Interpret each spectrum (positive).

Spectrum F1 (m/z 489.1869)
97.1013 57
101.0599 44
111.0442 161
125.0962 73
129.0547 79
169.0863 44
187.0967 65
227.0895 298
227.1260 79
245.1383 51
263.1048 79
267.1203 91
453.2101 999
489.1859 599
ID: By mass alone: 129.0547 C6H9O3+, 125.0962 C8H13O+, 111.0442 C6H7O2+, 97.1013 C7H13+. Formula: undetermined. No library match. Elutes at 9.5 min.

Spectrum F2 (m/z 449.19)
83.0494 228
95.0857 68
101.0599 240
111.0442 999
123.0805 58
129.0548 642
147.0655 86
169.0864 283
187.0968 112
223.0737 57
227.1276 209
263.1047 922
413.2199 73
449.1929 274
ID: By mass alone: 169.0864 C9H13O3+, 147.0655 C6H11O4+, 129.0548 C6H9O3+, 123.0805 C8H11O+, 111.0442 C6H7O2+, 101.0599 C5H9O2+, 95.0857 C7H11+, 83.0494 C5H7O+. Formula: undetermined. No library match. Elutes at 9.5 min.

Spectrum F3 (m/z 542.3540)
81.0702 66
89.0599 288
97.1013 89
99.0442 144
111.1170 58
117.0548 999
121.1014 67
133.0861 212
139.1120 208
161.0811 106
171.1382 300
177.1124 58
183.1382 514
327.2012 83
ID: By mass alone: 171.1382 C10H19O2+, 161.0811 C7H13O4+, 139.1120 C9H15O+, 133.0861 C6H13O3+, 121.1014 C9H13+, 117.0548 C5H9O3+, 111.1170 C8H15+, 99.0442 C5H7O2+, 97.1013 C7H13+, 89.0599 C4H9O2+, 81.0702 C6H9+. Commonly read as 133.0861 (polyethylene glycol unit), 89.0599 (polyethylene glycol unit), though other structures fit. Formula: undetermined. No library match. Elutes at 9.5 min.

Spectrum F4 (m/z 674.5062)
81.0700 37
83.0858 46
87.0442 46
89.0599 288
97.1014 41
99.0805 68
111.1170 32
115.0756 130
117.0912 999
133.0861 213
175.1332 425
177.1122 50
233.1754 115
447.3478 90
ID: By mass alone: 133.0861 C6H13O3+, 117.0912 C6H13O2+, 115.0756 C6H11O2+, 99.0805 C6H11O+, 89.0599 C4H9O2+. Commonly read as 133.0861 (polyethylene glycol unit), 89.0599 (polyethylene glycol unit), though other structures fit. Formula: undetermined. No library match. Elutes at 9.5 min.

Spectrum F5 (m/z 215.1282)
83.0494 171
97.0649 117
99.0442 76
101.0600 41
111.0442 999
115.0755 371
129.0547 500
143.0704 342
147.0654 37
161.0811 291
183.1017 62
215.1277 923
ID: By mass alone: 161.0811 C7H13O4+, 143.0704 C7H11O3+, 129.0547 C6H9O3+, 115.0755 C6H11O2+, 111.0442 C6H7O2+, 99.0442 C5H7O2+, 97.0649 C6H9O+, 83.0494 C5H7O+. Formula: undetermined. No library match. Elutes at 9.6 min.

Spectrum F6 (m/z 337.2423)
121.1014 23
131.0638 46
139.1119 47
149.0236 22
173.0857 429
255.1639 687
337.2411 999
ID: Formula: undetermined. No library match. Elutes at 9.6 min.

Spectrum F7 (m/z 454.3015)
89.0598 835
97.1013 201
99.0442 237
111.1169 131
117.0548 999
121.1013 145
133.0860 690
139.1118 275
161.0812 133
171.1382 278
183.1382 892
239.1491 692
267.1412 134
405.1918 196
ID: By mass alone: 171.1382 C10H19O2+, 161.0812 C7H13O4+, 139.1118 C9H15O+, 133.0860 C6H13O3+, 121.1013 C9H13+, 117.0548 C5H9O3+, 111.1169 C8H15+, 99.0442 C5H7O2+, 97.1013 C7H13+, 89.0598 C4H9O2+. Commonly read as 133.0860 (polyethylene glycol unit), 89.0598 (polyethylene glycol unit), though other structures fit. Formula: undetermined. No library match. Elutes at 9.6 min.

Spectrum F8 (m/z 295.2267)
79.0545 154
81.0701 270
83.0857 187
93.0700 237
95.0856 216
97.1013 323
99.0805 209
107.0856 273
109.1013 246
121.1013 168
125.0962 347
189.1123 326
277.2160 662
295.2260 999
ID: By mass alone: 125.0962 C8H13O+, 121.1013 C9H13+, 109.1013 C8H13+, 107.0856 C8H11+, 99.0805 C6H11O+, 97.1013 C7H13+, 95.0856 C7H11+, 93.0700 C7H9+, 83.0857 C6H11+, 81.0701 C6H9+, 79.0545 C6H7+. Formula: undetermined. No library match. Elutes at 9.6 min.

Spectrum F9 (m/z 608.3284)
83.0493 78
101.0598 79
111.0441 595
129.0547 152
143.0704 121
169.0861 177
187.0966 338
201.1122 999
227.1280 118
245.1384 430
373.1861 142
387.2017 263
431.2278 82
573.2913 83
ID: By mass alone: 169.0861 C9H13O3+, 143.0704 C7H11O3+, 129.0547 C6H9O3+, 111.0441 C6H7O2+, 101.0598 C5H9O2+, 83.0493 C5H7O+. Formula: undetermined. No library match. Elutes at 9.6 min.

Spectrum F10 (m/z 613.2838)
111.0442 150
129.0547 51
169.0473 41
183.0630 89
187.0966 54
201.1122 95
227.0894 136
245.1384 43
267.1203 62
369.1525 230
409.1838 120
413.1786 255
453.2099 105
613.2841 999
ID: By mass alone: 129.0547 C6H9O3+, 111.0442 C6H7O2+. Formula: undetermined. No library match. Elutes at 9.6 min.

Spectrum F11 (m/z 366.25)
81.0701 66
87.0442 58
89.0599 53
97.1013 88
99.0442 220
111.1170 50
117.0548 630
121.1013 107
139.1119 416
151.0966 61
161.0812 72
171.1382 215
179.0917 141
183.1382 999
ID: By mass alone: 171.1382 C10H19O2+, 161.0812 C7H13O4+, 151.0966 C6H15O4+, 139.1119 C9H15O+, 121.1013 C9H13+, 117.0548 C5H9O3+, 99.0442 C5H7O2+, 97.1013 C7H13+, 89.0599 C4H9O2+, 87.0442 C4H7O2+, 81.0701 C6H9+. Formula: undetermined. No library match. Elutes at 9.6 min.

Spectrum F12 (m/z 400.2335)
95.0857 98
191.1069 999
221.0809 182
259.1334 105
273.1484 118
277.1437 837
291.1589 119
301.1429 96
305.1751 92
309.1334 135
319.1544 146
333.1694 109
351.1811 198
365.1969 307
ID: By mass alone: 95.0857 C7H11+. Formula: undetermined. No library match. Elutes at 9.6 min.

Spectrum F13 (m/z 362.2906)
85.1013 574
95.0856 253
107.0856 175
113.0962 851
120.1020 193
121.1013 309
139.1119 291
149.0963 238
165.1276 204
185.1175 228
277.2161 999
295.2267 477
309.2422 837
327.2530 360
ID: By mass alone: 149.0963 C10H13O+, 139.1119 C9H15O+, 121.1013 C9H13+, 120.1020 C5H14NO2+, 113.0962 C7H13O+, 107.0856 C8H11+, 95.0856 C7H11+, 85.1013 C6H13+. Formula: undetermined. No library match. Elutes at 9.6 min.

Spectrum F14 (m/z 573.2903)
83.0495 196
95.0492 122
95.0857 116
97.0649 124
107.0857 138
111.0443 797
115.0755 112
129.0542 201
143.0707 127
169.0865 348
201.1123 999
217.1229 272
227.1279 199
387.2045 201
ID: By mass alone: 169.0865 C9H13O3+, 143.0707 C7H11O3+, 115.0755 C6H11O2+, 111.0443 C6H7O2+, 107.0857 C8H11+, 97.0649 C6H9O+, 95.0857 C7H11+, 95.0492 C6H7O+, 83.0495 C5H7O+. Formula: undetermined. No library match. Elutes at 9.7 min.

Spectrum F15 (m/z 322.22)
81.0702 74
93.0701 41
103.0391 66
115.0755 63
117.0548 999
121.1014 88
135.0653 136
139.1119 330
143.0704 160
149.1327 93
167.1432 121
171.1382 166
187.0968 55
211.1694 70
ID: By mass alone: 167.1432 C11H19O+, 149.1327 C11H17+, 139.1119 C9H15O+, 121.1014 C9H13+, 117.0548 C5H9O3+, 115.0755 C6H11O2+, 103.0391 C4H7O3+, 81.0702 C6H9+. Formula: undetermined. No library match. Elutes at 9.7 min.

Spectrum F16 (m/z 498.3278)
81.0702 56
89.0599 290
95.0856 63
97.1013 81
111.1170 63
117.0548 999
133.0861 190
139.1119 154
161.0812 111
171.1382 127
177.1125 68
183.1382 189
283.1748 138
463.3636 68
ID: By mass alone: 171.1382 C10H19O2+, 161.0812 C7H13O4+, 139.1119 C9H15O+, 133.0861 C6H13O3+, 117.0548 C5H9O3+, 111.1170 C8H15+, 97.1013 C7H13+, 95.0856 C7H11+, 89.0599 C4H9O2+, 81.0702 C6H9+. Commonly read as 133.0861 (polyethylene glycol unit), 89.0599 (polyethylene glycol unit), though other structures fit. Formula: undetermined. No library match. Elutes at 9.7 min.

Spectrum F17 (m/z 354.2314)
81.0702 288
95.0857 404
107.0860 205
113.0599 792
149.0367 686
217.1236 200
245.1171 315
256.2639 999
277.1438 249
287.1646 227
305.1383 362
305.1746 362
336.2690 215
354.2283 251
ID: By mass alone: 113.0599 C6H9O2+, 107.0860 C8H11+, 95.0857 C7H11+, 81.0702 C6H9+. Formula: undetermined. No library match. Elutes at 9.7 min.

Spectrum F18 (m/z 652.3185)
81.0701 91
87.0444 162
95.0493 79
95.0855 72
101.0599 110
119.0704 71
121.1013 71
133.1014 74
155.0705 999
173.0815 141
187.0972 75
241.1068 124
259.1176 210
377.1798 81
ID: By mass alone: 173.0815 C8H13O4+, 155.0705 C8H11O3+, 133.1014 C10H13+, 121.1013 C9H13+, 119.0704 C5H11O3+, 101.0599 C5H9O2+, 95.0855 C7H11+, 95.0493 C6H7O+, 87.0444 C4H7O2+, 81.0701 C6H9+. Formula: undetermined. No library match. Elutes at 9.7 min.

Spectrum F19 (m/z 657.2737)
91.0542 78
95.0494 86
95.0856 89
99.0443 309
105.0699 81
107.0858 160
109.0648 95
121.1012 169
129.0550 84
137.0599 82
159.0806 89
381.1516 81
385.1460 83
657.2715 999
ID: By mass alone: 137.0599 C8H9O2+, 129.0550 C6H9O3+, 121.1012 C9H13+, 109.0648 C7H9O+, 107.0858 C8H11+, 105.0699 C8H9+, 99.0443 C5H7O2+, 95.0856 C7H11+, 95.0494 C6H7O+, 91.0542 C7H7+. Commonly read as 91.0542 (benzyl or tropylium), though other structures fit. Formula: undetermined. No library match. Elutes at 9.7 min.

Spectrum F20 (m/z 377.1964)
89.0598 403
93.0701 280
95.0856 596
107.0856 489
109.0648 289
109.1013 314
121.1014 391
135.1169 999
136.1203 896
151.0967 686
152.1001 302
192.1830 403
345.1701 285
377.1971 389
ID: By mass alone: 151.0967 C6H15O4+, 135.1169 C10H15+, 121.1014 C9H13+, 109.1013 C8H13+, 109.0648 C7H9O+, 107.0856 C8H11+, 95.0856 C7H11+, 93.0701 C7H9+, 89.0598 C4H9O2+. Commonly read as 89.0598 (polyethylene glycol unit), though other structures fit. Formula: undetermined. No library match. Elutes at 9.7 min.

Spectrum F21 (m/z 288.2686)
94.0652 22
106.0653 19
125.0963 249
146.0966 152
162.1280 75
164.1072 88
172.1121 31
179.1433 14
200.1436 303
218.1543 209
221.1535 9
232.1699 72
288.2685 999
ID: By mass alone: 162.1280 C11H16N+, 146.0966 C10H12N+, 106.0653 C7H8N+, 94.0652 C6H8N+. Formula: undetermined. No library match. Elutes at 9.7 min.

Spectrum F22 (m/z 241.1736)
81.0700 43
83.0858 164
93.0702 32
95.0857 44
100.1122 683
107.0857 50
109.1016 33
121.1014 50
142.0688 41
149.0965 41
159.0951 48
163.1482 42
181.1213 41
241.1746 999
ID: By mass alone: 163.1482 C12H19+, 121.1014 C9H13+, 107.0857 C8H11+, 100.1122 C6H14N+, 95.0857 C7H11+, 83.0858 C6H11+, 81.0700 C6H9+. Formula: undetermined. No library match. Elutes at 9.7 min.

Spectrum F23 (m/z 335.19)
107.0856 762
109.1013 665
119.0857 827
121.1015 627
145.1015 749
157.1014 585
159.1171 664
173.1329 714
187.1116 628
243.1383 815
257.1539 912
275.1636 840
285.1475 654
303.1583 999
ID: Probably not a sample metabolite as such: calcium adduct ion, CaC18H31O3+. (p = 0.64). Elutes at 9.7 min.

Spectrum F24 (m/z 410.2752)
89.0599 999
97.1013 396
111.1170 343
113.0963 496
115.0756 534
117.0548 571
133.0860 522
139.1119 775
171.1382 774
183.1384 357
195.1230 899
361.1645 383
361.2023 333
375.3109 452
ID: By mass alone: 171.1382 C10H19O2+, 139.1119 C9H15O+, 133.0860 C6H13O3+, 117.0548 C5H9O3+, 115.0756 C6H11O2+, 113.0963 C7H13O+, 111.1170 C8H15+, 97.1013 C7H13+, 89.0599 C4H9O2+. Commonly read as 133.0860 (polyethylene glycol unit), 89.0599 (polyethylene glycol unit), though other structures fit. Formula: undetermined. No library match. Elutes at 9.7 min.

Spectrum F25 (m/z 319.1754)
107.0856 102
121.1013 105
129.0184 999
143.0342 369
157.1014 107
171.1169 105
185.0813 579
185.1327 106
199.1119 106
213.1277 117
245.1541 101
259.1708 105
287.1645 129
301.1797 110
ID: By mass alone: 143.0342 C6H7O4+, 129.0184 C5H5O4+, 121.1013 C9H13+, 107.0856 C8H11+. Formula: undetermined. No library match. Elutes at 9.8 min.

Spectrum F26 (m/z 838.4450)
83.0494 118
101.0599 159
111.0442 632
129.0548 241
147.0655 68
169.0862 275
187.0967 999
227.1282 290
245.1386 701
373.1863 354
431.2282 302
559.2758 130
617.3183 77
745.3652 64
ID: By mass alone: 169.0862 C9H13O3+, 147.0655 C6H11O4+, 129.0548 C6H9O3+, 111.0442 C6H7O2+, 101.0599 C5H9O2+, 83.0494 C5H7O+. Formula: undetermined. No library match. Elutes at 9.8 min.

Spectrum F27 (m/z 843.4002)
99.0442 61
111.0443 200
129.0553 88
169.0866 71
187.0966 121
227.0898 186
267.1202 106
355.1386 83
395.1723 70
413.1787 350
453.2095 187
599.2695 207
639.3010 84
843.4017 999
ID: By mass alone: 169.0866 C9H13O3+, 111.0443 C6H7O2+, 99.0442 C5H7O2+. Formula: undetermined. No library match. Elutes at 9.8 min.

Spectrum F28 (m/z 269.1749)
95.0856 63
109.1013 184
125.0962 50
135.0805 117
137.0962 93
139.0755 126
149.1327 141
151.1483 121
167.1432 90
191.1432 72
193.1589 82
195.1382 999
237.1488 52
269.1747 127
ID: By mass alone: 167.1432 C11H19O+, 151.1483 C11H19+, 149.1327 C11H17+, 139.0755 C8H11O2+, 137.0962 C9H13O+, 135.0805 C9H11O+, 109.1013 C8H13+, 95.0856 C7H11+. Formula: undetermined. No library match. Elutes at 9.8 min.

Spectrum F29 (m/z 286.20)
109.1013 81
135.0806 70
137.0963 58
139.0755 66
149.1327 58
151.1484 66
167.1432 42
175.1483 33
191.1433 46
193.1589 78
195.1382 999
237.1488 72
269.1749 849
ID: By mass alone: 151.1484 C11H19+, 149.1327 C11H17+, 139.0755 C8H11O2+, 137.0963 C9H13O+, 109.1013 C8H13+. Formula: undetermined. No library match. Elutes at 9.8 min.

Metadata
Source given for the study: environmental samples
Mass spectrometer: Q Exactive
Study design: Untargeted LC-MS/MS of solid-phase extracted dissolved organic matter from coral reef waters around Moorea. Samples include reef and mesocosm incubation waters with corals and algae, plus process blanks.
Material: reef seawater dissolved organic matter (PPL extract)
Setting: coral reef, Moorea
Extract: solid-phase extraction (PPL)
Data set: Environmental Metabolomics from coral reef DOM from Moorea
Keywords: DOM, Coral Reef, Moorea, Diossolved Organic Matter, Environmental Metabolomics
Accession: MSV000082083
